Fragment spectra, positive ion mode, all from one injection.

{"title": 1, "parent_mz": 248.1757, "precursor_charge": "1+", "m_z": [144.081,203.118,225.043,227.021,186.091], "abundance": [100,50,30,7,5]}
Fragments with one fitting formula: 144.081 C10H10N+. It comes off at 2.4 min.

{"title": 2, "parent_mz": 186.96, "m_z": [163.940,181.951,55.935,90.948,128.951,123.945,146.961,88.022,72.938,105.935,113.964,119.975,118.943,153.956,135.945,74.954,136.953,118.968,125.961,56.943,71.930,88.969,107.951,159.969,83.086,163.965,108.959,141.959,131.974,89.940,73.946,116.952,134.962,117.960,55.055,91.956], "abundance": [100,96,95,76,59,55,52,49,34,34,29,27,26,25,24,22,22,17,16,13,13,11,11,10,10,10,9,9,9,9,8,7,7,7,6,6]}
Reads as inorganic or metal-containing ion. Confidence 0.80. It comes off at 2.3 min.

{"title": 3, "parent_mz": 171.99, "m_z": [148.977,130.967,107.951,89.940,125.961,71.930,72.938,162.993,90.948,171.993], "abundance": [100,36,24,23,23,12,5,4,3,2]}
Reads as inorganic or metal-containing ion. Confidence 0.80. It comes off at 2.4 min.

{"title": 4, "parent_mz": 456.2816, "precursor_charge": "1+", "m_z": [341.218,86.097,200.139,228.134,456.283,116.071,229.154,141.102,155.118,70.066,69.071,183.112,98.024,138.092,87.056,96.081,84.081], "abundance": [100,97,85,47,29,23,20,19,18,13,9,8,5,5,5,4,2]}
Fragments with one fitting formula: 141.102 C7H13N2O+, 116.071 C5H10NO2+, 98.024 C4H4NO2+, 86.097 C5H12N+. Possible markers: 86.097 (leucine or isoleucine immonium). It comes off at 2.3 min.

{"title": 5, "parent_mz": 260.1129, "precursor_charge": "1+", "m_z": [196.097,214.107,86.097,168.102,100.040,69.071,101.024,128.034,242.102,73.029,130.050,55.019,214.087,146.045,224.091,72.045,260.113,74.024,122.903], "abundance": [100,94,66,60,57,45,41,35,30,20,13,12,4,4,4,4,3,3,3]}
Fragments with one fitting formula: 130.050 C5H8NO3+, 128.034 C5H6NO3+, 101.024 C4H5O3+, 100.040 C4H6NO2+, 86.097 C5H12N+, 73.029 C3H5O2+. Possible markers: 86.097 (leucine or isoleucine immonium). It comes off at 2.3 min.

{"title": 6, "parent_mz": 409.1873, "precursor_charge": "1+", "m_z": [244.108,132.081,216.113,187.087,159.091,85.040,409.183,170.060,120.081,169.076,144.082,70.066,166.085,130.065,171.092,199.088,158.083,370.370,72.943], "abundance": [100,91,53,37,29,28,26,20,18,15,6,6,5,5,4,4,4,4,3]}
Fragments with one fitting formula: 159.091 C10H11N2+, 132.081 C9H10N+, 130.065 C9H8N+, 120.081 C8H10N+, 85.040 C3H5N2O+, 70.066 C4H8N+. Possible markers: 159.091 (tryptophan immonium), 120.081 (phenylalanine immonium). It comes off at 2.5 min.

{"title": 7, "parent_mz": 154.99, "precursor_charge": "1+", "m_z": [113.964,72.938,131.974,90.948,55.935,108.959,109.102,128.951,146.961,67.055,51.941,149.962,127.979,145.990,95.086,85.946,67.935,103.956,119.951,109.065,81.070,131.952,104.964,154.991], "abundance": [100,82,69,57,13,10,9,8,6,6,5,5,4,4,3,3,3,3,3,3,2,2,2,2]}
Reads as inorganic or metal-containing ion. Confidence 0.80. It comes off at 2.4 min.

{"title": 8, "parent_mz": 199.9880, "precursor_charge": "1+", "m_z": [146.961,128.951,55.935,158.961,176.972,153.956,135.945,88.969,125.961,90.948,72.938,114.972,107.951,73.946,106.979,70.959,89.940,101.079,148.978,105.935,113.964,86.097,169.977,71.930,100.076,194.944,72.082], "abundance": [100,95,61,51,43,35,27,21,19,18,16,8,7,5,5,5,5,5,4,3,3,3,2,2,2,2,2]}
Reads as inorganic or metal-containing ion. Confidence 0.80. It comes off at 2.4 min.

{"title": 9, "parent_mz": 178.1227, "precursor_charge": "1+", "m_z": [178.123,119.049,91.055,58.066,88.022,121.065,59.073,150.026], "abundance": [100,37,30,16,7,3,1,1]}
Fragments with one fitting formula: 121.065 C8H9O+, 91.055 C7H7+. Possible markers: 91.055 (benzyl or tropylium). It comes off at 2.3 min.

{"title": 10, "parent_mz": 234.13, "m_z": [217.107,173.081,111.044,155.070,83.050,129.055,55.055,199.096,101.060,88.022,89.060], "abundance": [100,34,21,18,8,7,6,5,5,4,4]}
Unknown. It comes off at 2.2 min.

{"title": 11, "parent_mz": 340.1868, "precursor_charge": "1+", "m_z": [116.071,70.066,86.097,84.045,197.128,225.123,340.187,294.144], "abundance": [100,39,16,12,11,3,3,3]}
Fragments with one fitting formula: 116.071 C5H10NO2+, 86.097 C5H12N+, 84.045 C4H6NO+. Possible markers: 86.097 (leucine or isoleucine immonium). It comes off at 2.2 min.

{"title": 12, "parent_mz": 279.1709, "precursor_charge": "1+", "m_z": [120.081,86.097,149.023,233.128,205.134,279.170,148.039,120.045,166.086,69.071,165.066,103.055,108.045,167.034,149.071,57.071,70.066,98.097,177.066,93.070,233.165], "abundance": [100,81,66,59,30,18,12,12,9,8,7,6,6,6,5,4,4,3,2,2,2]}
Fragments with one fitting formula: 165.066 C8H9N2O2+, 149.023 C8H5O3+, 120.081 C8H10N+, 108.045 C6H6NO+, 103.055 C8H7+, 86.097 C5H12N+. Possible markers: 149.023 (phthalate), 120.081 (phenylalanine immonium), 86.097 (leucine or isoleucine immonium). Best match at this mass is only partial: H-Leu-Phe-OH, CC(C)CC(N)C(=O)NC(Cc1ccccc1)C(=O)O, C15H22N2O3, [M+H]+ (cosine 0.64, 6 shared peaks). It comes off at 2.3 min.

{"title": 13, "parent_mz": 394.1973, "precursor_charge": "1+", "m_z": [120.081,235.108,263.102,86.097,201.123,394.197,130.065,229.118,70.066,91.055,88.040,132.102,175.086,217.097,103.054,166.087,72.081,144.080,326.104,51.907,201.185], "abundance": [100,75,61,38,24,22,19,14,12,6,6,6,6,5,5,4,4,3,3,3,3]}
Fragments with one fitting formula: 132.102 C6H14NO2+, 130.065 C9H8N+, 120.081 C8H10N+, 91.055 C7H7+, 88.040 C3H6NO2+, 86.097 C5H12N+, 70.066 C4H8N+. Possible markers: 130.065 (indole methylene), 120.081 (phenylalanine immonium), 86.097 (leucine or isoleucine immonium). It comes off at 2.3 min.

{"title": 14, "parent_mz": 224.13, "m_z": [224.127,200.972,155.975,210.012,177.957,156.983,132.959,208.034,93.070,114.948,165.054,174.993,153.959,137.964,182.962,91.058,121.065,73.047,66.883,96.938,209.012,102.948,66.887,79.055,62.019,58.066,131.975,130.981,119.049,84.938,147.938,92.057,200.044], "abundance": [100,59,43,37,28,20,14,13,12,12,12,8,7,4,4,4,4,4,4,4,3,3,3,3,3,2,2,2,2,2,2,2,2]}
Fragments with one fitting formula: 121.065 C8H9O+, 93.070 C7H9+. It comes off at 2.5 min.

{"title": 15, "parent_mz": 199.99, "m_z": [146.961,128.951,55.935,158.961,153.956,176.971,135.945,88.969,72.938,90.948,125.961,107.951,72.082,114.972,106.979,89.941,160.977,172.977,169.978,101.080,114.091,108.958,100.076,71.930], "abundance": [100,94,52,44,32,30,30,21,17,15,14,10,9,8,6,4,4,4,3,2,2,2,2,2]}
Reads as inorganic or metal-containing ion. Confidence 0.80. It comes off at 2.4 min.

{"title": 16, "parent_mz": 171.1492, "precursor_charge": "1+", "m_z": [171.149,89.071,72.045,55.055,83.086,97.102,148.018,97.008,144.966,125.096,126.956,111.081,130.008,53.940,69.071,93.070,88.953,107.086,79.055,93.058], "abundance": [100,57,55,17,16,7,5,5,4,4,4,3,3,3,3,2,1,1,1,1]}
Fragments with one fitting formula: 125.096 C8H13O+, 111.081 C7H11O+, 97.102 C7H13+, 89.071 C3H9N2O+, 83.086 C6H11+. It comes off at 2.4 min.

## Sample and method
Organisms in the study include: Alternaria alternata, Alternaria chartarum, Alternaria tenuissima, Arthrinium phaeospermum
Instrument: Q Exactive Plus
Study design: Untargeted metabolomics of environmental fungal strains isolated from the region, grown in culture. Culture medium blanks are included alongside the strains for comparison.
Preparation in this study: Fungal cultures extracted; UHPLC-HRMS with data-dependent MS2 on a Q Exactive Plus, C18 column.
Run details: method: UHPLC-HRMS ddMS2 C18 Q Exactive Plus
Title: environmental fungi dataset 01
